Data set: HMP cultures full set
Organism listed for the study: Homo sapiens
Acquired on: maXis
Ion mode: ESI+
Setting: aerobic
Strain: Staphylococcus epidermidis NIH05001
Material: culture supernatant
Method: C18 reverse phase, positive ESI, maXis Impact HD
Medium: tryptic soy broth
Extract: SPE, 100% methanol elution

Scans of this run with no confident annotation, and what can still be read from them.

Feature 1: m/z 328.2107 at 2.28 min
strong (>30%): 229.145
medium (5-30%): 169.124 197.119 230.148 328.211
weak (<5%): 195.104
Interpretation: Formula candidates: C17H30NO5+, score 0.34.

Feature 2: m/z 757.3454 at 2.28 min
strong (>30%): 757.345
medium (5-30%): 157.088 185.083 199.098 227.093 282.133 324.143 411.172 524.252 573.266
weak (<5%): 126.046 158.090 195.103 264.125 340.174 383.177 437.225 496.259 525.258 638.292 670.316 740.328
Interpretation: Formula candidates: C46H49N2O8+, score 0.24; C41H49N4O10+, score 0.09.

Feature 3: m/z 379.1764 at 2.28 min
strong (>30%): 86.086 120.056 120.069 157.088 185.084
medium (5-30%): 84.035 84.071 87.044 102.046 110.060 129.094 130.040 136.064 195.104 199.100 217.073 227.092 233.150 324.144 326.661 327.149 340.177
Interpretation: Low-mass fragments fit 87.044 C4H7O2+.
